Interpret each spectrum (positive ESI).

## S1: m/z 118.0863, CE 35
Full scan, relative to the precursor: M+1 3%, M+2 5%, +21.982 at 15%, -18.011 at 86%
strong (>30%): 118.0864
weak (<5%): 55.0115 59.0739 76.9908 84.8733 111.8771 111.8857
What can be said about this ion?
Best ion formula, uncertain: C5H12NO2+. Retention 25.2 min.

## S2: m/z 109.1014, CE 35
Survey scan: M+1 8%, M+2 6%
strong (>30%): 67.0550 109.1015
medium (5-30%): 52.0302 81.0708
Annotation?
Best ion formula, uncertain: C8H13+. Retention 27.0 min.
Annotated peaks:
  67.0550 = C5H7+ (C3H6 lost)
  81.0708 = C6H9+ (C2H4 lost)
  109.1015 = precursor

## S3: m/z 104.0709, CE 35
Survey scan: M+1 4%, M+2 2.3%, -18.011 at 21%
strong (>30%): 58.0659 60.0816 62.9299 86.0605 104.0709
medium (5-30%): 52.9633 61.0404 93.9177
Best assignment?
C4H10NO2+; most likely C4H9NO2 as [M+H]+. No structure assigned. Retention 27.8 min.
Annotated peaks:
  58.0659 = C3H8N+ (CH2O2 lost)
  60.0816 = C3H10N+ (CO2 lost)
  86.0605 = C4H8NO+ (H2O lost)
  104.0709 = precursor

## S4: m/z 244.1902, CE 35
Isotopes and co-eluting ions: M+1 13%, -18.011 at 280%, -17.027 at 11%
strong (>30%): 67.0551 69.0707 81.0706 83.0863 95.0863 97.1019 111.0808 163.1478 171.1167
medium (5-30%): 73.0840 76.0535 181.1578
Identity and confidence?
Best ion formula, uncertain: C13H26NO3+. The call may need more than this one scan. Retention 24.0 min.
Annotated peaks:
  67.0551 = C5H7+ (C8H19NO3 lost)
  69.0707 = C5H9+ (C8H17NO3 lost)
  81.0706 = C6H9+ (C7H17NO3 lost)
  83.0863 = C6H11+ (C7H15NO3 lost)
  95.0863 = C7H11+ (C6H15NO3 lost)
  97.1019 = C7H13+ (C6H13NO3 lost)
  111.0808 = C7H11O+ (C6H15NO2 lost)
  163.1478 = C12H19+ (CH7NO3 lost)

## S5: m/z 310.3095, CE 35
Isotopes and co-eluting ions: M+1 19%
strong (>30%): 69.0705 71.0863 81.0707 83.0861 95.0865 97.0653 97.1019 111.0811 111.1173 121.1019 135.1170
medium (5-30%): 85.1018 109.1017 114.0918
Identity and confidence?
C20H40NO+; most likely C20H39NO as [M+H]+. No structure assigned. Likely class: Fatty Acyls. Retention 26.7 min.
Annotated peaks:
  69.0705 = C5H9+
  71.0863 = C5H11+
  81.0707 = C6H9+
  83.0861 = C6H11+
  85.1018 = C6H13+
  95.0865 = C7H11+
  97.0653 = C6H9O+
  97.1019 = C7H13+
  109.1017 = C8H13+
  111.0811 = C7H11O+ (C13H29N lost)
  111.1173 = C8H15+ (C12H25NO lost)
  114.0918 = C6H12NO+ (C14H28 lost)
  121.1019 = C9H13+ (C11H27NO lost)
  135.1170 = C10H15+ (C10H25NO lost)

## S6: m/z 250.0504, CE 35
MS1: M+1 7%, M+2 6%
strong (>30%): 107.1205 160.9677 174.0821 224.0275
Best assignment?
Ion formula C7H17KNO4S+; adduct and structure open. This ion alone may not settle the call. Much of the strong signal is not assigned to this ion. Retention 22.6 min.

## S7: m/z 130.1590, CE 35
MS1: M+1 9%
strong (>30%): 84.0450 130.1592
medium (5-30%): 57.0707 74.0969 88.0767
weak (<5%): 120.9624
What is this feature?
Ion formula C8H20N+; adduct and structure open. Retention 23.9 min.

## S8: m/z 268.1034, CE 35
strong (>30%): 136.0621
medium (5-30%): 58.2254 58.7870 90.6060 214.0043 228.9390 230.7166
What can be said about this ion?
C10H14N5O4+; most likely C10H13N5O4 as [M+H]+. No structure assigned. Much of the strong signal is not assigned to this ion. Retention 21.9 min.

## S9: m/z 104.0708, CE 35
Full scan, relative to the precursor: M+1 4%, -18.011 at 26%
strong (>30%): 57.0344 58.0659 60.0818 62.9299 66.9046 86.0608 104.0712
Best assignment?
Likely 3-aminoisobutanoic acid, CC(CN)C(=O)O or a close isomer (C4H9NO2, [M+H]+). Likely class: Carboxylic acids and derivatives. Retention 26.2 min.
Annotated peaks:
  57.0344 = C3H5O+ (CH5NO lost)
  58.0659 = C3H8N+ (CH2O2 lost)
  60.0818 = C3H10N+ (CO2 lost)
  86.0608 = C4H8NO+ (H2O lost)
  104.0712 = precursor
Possible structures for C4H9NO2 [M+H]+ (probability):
  3-aminoisobutanoic acid, CC(CN)C(=O)O (0.35)
  none of these (0.65)

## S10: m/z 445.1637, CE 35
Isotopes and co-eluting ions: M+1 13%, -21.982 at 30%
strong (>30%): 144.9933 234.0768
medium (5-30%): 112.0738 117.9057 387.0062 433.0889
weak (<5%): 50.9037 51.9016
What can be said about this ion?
Best ion formula, uncertain: C14H34N2NaO8S2+. Retention 21.1 min.

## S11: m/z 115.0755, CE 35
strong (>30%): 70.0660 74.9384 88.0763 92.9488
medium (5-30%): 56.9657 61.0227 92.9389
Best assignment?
Fragments with one fitting formula: 70.0660 C4H8N+. Often a marker: 70.0660 (proline immonium); isomers are possible. The spectrum may be mixed. Retention 22.6 min.

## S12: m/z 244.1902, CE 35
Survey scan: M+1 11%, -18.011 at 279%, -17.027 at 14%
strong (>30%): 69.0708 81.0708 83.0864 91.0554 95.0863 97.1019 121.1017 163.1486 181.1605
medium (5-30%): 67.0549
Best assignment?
Ion formula C13H26NO3+; adduct and structure open. This scan alone may not settle the call. Retention 24.8 min.
Annotated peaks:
  67.0549 = C5H7+ (C8H19NO3 lost)
  69.0708 = C5H9+ (C8H17NO3 lost)
  81.0708 = C6H9+ (C7H17NO3 lost)
  83.0864 = C6H11+ (C7H15NO3 lost)
  91.0554 = C7H7+ (C6H19NO3 lost)
  95.0863 = C7H11+ (C6H15NO3 lost)
  97.1019 = C7H13+ (C6H13NO3 lost)
  121.1017 = C9H13+ (C4H13NO3 lost)
  163.1486 = C12H19+ (CH7NO3 lost)
  181.1605 = C12H21O+ (CH5NO2 lost)

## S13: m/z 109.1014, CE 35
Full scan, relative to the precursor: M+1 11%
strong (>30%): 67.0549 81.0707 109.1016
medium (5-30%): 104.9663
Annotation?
Best ion formula, uncertain: C8H13+. Retention 21.6 min.
Annotated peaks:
  67.0549 = C5H7+ (C3H6 lost)
  81.0707 = C6H9+ (C2H4 lost)
  109.1016 = precursor

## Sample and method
Species: Homo sapiens
Acquired on: Thermo Q Exactive Orbitrap
Material: primary NK cells from blood
Time: day 3
Treatment: IL-2 and IL-15 stimulation
Project: Primary human and mouse NK cell metabolomics
Repository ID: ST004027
